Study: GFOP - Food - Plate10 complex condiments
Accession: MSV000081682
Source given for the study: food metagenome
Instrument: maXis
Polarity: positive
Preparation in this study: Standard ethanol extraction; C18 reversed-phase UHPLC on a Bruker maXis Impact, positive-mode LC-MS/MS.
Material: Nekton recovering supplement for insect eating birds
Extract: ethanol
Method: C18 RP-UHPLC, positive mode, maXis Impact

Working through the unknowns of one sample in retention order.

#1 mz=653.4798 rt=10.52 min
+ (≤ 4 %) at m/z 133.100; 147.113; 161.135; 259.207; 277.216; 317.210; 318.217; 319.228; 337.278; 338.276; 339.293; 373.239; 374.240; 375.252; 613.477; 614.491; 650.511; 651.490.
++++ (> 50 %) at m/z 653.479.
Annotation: Tentative composition C39H66NaO6+.

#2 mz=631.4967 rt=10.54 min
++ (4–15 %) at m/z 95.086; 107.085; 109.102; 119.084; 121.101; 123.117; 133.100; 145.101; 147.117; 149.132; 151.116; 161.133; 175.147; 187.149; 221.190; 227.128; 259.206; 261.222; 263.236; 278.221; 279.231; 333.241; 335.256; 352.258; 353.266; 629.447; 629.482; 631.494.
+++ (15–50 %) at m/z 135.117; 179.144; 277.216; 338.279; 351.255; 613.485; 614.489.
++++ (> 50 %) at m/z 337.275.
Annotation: Losses from the precursor: H2O to 613.485. Tentative composition C39H67O6+.

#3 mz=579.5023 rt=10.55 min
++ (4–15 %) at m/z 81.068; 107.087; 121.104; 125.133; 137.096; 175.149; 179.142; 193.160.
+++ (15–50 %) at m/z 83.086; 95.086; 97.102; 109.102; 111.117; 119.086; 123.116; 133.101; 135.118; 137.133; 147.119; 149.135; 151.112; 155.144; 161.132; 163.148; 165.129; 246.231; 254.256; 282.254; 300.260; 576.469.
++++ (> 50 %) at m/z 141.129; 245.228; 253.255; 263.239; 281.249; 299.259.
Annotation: Tentative composition C36H67O5+. Another ion of the same compound would help confirm this.

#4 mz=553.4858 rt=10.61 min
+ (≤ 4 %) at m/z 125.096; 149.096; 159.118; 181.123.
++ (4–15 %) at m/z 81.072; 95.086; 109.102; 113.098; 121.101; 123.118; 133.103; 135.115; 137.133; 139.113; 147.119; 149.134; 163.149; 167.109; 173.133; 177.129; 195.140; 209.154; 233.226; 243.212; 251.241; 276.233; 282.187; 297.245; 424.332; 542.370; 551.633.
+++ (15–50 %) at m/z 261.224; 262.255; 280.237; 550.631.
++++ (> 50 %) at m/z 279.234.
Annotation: By mass alone: 173.133 C13H17+, 139.113 C9H15O+, 137.133 C10H17+, 121.101 C9H13+, 109.102 C8H13+, 95.086 C7H11+.

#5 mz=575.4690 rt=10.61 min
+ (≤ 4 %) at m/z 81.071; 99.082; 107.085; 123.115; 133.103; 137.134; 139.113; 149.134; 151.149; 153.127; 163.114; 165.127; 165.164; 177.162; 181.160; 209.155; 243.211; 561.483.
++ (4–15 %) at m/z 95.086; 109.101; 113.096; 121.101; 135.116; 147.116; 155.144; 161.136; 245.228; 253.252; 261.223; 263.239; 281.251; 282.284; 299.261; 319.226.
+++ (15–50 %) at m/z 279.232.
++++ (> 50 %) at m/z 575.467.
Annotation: Tentative composition C36H63O5+. A better scan would help confirm this. Confidence 0.79.

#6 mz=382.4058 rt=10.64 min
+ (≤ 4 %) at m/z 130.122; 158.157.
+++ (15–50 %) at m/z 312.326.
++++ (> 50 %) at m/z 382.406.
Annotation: [M+H]+ of C25H51NO; a weak lead is amylamine-C20:0, CCCCCCCCCCCCCCCCCCCC(=O)NCCCCC or something close to it. Confidence 0.53.
Chance of each structure: amylamine-C20:0, CCCCCCCCCCCCCCCCCCCC(=O)NCCCCC as [M+H]+, p=0.07; 4-hexadecyl-4-(3-methylbutyl)morpholin-4-ium, CCCCCCCCCCCCCCCC[N+]1(CCC(C)C)CCOCC1 as [M]+, p=0.05; something else, p=0.88

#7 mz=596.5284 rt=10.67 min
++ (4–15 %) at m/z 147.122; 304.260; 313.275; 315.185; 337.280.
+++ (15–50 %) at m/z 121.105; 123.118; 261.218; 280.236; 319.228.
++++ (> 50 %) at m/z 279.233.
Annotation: Tentative formulas, best first: C36H70NO5+ 0.09.

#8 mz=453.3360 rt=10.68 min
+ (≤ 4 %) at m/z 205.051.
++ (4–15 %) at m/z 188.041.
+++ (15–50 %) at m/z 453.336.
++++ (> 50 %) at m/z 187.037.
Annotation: Tentative composition C28H46NaO3+. Confidence 0.58.
Chance of each structure for C28H46O3 [M+Na]+: Cc1c(O)cc2c(c1C=O)OC(C)(CCCC(C)CCCC(C)CCCC(C)C)CC2, p=0.11; Cc1cc(O)c(C=O)c2c1OC(C)(CCCC(C)CCCC(C)CCCC(C)C)CC2, p=0.10; CC(=O)c1c(O)ccc2c1OC(C)(CCCC(C)CCCC(C)CCCC(C)C)CC2, p=0.06; CC(=O)c1cc2c(cc1O)OC(C)(CCCC(C)CCCC(C)CCCC(C)C)CC2, p=0.04; something else, p=0.69

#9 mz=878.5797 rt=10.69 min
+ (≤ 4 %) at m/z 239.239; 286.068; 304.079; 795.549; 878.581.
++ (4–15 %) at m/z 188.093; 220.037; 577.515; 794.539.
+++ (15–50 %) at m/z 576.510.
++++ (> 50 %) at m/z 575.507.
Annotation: [M+H]+ of C45H84NO13P; a weak lead is CCCCCC=CCC=CCCCCCCCC(=O)OC(COC(=O)CCCCCCCCCCCCCCC)COP(=O)(O)OCCNCC1(O)OCC(O)C(O)C1O or something close to it. Likely class: Glycerophospholipids. Confidence 0.61.
Chance of each structure for C45H84NO13P [M+H]+: CCCCCC=CCC=CCCCCCCCC(=O)OC(COC(=O)CCCCCCCCCCCCCCC)COP(=O)(O)OCCNCC1(O)OCC(O)C(O)C1O, p=0.61; something else, p=0.39

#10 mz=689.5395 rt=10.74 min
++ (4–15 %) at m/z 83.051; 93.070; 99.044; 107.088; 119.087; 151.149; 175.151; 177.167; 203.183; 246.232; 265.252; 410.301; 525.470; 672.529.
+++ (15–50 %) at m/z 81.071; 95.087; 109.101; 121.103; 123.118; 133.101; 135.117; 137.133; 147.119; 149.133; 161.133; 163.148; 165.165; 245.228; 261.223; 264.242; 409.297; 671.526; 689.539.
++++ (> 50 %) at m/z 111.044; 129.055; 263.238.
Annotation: By mass alone: 163.148 C12H19+, 149.133 C11H17+, 135.117 C10H15+, 133.101 C10H13+, 129.055 C6H9O3+, 111.044 C6H7O2+, 109.101 C8H13+, 81.071 C6H9+.

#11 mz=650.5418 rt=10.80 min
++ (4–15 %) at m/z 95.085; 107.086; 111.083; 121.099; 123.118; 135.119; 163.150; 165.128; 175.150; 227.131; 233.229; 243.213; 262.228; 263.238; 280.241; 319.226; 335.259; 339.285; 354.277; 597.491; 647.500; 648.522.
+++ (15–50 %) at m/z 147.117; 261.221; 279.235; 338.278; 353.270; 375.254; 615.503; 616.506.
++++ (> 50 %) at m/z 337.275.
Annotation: Losses from the precursor: H2O + NH3 to 615.503. By mass alone: 165.128 C11H17O+, 147.117 C11H15+, 107.086 C8H11+, 95.085 C7H11+.

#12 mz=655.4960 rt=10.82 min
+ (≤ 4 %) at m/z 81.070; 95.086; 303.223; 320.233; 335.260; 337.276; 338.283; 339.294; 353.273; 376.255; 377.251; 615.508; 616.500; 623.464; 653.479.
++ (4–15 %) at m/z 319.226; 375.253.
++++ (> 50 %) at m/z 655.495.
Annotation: By mass alone: 95.086 C7H11+, 81.070 C6H9+.

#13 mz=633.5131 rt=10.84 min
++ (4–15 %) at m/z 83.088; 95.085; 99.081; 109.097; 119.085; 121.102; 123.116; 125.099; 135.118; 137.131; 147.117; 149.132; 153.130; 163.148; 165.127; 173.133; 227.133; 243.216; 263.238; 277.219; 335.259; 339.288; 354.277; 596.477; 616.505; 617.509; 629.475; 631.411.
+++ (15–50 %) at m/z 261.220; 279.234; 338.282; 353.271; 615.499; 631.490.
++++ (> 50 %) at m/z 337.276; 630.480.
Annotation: By mass alone: 173.133 C13H17+, 163.148 C12H19+, 149.132 C11H17+, 147.117 C11H15+, 121.102 C9H13+, 119.085 C9H11+, 99.081 C6H11O+, 95.085 C7H11+.

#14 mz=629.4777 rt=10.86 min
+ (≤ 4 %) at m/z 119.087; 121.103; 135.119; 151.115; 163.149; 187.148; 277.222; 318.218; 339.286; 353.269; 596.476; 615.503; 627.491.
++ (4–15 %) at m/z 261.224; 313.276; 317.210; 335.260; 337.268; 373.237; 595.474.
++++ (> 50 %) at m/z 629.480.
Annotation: Tentative composition C39H65O6+.

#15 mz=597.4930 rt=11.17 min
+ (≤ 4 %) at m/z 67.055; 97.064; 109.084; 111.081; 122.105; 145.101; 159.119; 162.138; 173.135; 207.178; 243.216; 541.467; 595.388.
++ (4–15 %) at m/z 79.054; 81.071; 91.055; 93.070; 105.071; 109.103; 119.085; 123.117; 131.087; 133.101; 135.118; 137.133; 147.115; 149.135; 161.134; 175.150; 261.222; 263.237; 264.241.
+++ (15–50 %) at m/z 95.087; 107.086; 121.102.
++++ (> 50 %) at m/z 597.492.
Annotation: By mass alone: 137.133 C10H17+, 133.101 C10H13+, 123.117 C9H15+, 119.085 C9H11+, 105.071 C8H9+, 93.070 C7H9+, 81.071 C6H9+, 79.054 C6H7+.

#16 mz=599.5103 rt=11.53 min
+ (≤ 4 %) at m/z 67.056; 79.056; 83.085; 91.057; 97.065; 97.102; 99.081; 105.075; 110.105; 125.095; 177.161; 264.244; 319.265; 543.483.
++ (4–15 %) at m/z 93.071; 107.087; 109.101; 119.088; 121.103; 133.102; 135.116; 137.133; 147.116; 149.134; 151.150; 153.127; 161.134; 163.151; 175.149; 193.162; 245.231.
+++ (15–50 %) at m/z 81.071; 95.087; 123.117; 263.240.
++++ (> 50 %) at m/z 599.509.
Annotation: By mass alone: 153.127 C10H17O+, 135.116 C10H15+, 133.102 C10H13+, 123.117 C9H15+, 109.101 C8H13+, 97.102 C7H13+, 97.065 C6H9O+, 83.085 C6H11+.
